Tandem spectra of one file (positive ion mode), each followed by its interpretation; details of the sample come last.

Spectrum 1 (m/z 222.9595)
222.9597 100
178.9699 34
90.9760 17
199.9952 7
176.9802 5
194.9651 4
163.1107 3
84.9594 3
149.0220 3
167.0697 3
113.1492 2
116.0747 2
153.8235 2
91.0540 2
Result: Likely inorganic or metal-containing ion. tR 34 s.

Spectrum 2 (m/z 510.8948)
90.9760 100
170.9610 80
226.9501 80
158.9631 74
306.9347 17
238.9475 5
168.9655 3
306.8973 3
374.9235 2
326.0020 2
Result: Likely inorganic or metal-containing ion. tR 36 s.

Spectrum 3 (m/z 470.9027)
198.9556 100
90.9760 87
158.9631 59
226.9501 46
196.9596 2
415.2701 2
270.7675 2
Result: Likely inorganic or metal-containing ion. tR 36 s.

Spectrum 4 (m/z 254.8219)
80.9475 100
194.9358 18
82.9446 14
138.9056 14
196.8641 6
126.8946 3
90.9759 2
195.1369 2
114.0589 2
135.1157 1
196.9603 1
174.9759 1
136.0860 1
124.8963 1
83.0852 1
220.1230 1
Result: Likely inorganic or metal-containing ion. tR 43 s.

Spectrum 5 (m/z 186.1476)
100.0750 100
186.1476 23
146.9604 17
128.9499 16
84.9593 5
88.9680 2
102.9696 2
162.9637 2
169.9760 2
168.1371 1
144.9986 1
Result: Likely formula C10H19NO2 ([M+H]+, ion C10H20NO2+). tR 57 s.
Peaks: 186.1476 C10H20NO2+ precursor; 100.0750 C5H10NO+ (C5H10O lost)

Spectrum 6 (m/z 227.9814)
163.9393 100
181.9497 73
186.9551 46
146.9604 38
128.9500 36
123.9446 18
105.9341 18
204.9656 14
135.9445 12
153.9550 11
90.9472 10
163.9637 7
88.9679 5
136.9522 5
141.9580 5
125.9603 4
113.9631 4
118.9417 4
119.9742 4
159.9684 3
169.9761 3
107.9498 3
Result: Likely inorganic or metal-containing ion. tR 78 s.

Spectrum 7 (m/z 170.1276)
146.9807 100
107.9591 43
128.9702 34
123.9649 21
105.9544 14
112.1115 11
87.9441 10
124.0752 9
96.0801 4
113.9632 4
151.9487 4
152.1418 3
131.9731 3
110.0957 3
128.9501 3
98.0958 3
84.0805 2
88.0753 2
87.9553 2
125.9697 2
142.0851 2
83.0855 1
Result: By mass alone: 124.0752 C7H10NO+, 112.1115 C7H14N+. Formula: undetermined. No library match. tR 94 s.

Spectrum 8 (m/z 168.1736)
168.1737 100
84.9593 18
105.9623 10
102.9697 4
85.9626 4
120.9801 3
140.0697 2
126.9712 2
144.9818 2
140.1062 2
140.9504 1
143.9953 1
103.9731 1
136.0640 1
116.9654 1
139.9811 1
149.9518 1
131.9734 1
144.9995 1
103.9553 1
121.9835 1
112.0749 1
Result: Formula: undetermined. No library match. tR 110 s.

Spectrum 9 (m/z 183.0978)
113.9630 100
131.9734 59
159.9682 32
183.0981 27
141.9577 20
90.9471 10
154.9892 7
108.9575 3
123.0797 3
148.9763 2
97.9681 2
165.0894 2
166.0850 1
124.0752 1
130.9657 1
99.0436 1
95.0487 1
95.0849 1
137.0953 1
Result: Likely inorganic or metal-containing ion. tR 128 s.

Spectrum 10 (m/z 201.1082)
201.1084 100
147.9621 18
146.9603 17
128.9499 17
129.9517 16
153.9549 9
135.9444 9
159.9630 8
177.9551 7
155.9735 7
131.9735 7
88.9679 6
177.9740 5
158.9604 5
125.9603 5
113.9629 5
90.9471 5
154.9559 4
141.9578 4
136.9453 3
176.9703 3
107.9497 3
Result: Formula: undetermined. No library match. tR 140 s.

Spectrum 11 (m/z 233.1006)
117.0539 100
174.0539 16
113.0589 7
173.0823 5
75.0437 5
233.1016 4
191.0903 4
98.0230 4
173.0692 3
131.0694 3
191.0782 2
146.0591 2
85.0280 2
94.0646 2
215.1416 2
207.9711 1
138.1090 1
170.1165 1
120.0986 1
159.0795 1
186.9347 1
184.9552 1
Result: Possibly a dimer of the ion at 117.0539. By mass alone: 117.0539 C5H9O3+, 113.0589 C6H9O2+. Formula candidates: C10H17O6+ (score 0.45, explains 47%). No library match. tR 142 s.

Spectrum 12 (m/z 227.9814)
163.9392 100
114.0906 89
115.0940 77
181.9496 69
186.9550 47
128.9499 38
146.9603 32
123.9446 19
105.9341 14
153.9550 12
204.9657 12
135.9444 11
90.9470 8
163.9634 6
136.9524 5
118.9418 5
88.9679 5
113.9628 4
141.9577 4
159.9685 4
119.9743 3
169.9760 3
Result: Likely inorganic or metal-containing ion. tR 144 s.

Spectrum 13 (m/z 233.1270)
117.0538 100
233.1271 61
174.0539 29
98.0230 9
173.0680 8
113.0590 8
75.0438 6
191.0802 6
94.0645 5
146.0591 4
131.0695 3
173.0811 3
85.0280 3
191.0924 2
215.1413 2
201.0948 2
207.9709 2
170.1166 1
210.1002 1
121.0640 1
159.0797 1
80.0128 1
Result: Neutral losses: C3H9N to 174.0539. By mass alone: 113.0590 C6H9O2+, 98.0230 C4H4NO2+, 75.0438 C3H7O2+. Formula: undetermined. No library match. tR 146 s.

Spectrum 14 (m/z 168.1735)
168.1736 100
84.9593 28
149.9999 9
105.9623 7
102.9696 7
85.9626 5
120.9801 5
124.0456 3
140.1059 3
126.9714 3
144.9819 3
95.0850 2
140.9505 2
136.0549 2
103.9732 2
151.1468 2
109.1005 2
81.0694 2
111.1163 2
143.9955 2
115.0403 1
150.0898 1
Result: Ion formula probably C11H22N+. This spectrum alone may not be enough to confirm it. tR 150 s.

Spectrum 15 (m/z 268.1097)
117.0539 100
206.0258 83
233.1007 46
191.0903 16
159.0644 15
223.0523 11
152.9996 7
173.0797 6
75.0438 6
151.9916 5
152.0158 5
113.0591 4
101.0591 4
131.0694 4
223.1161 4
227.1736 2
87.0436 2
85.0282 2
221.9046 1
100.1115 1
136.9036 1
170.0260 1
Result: Neutral losses: C2H7N to 223.0523. By mass alone: 75.0438 C3H7O2+. Formula: undetermined. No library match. tR 155 s.

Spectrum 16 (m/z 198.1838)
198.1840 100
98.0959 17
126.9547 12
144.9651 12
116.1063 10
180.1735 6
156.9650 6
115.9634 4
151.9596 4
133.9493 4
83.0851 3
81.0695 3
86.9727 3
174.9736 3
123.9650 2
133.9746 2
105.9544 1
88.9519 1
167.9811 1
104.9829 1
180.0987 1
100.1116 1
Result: Likely formula C12H23NO ([M+H]+, ion C12H24NO+). tR 163 s.

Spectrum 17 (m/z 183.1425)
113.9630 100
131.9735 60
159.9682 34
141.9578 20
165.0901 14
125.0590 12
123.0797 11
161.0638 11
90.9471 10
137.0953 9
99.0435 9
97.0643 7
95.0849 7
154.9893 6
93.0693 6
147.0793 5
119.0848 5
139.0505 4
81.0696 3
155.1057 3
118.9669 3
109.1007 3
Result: Formula: undetermined. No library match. tR 183 s.

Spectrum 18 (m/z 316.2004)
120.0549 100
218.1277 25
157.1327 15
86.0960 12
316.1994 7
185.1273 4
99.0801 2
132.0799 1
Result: Formula candidates: C18H26N3O2+ (score 0.53, explains 100%). If right, neutral C18H25N3O2, [M+H]+. Under C18H26N3O2+: fragments: 218.1277 C12H16N3O+, 185.1273 C9H17N2O2+, 157.1327 C8H17N2O+, 120.0549 C6H6N3+, 86.0960 C5H12N+. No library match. tR 193 s.

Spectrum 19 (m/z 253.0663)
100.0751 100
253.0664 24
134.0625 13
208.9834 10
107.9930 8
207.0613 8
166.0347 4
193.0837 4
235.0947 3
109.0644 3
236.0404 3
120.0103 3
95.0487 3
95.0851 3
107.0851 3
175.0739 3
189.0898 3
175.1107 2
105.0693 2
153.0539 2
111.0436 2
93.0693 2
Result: Formula candidates: C8H17N2O3S2+ (score 0.82, explains 68%). If right, neutral C8H16N2O3S2, [M+H]+. Under C8H17N2O3S2+: main product ions: 207.0613 C7H15N2OS2+, 134.0625 C5H12NOS+, 107.9930 C2H6NS2+, 100.0751 C5H10NO+. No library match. tR 196 s.

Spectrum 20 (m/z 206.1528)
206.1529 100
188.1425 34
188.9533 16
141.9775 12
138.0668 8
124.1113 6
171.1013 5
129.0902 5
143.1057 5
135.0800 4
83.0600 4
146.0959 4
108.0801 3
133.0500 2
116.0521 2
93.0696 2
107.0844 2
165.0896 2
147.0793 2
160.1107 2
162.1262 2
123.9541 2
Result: The ion is C13H20NO+. tR 199 s.

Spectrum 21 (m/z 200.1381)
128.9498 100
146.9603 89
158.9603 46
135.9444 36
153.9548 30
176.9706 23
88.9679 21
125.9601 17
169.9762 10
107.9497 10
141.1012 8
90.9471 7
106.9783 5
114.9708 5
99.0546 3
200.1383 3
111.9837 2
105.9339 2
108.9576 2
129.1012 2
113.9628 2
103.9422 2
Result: Likely inorganic or metal-containing ion. tR 207 s.

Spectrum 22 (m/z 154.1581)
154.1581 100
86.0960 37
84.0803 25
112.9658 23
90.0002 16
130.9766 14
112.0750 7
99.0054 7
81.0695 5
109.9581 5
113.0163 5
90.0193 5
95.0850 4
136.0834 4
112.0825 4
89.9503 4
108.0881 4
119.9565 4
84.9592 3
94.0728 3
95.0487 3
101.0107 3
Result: The ion is C10H20N+. tR 212 s.

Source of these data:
Source given for the study: environmental samples
Instrument: Q Exactive
Preparation in this study: PPL solid-phase extraction of seawater and aerosol samples, methanol elution, LC-MS on Q Exactive.
Extract: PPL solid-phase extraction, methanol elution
Time: bloom 3
Study: IIN - MART2018 Sea Spray Aerosol
Keywords: Aerosol, DOM, Sea Spray Aerosol, Non-targted metabolomics
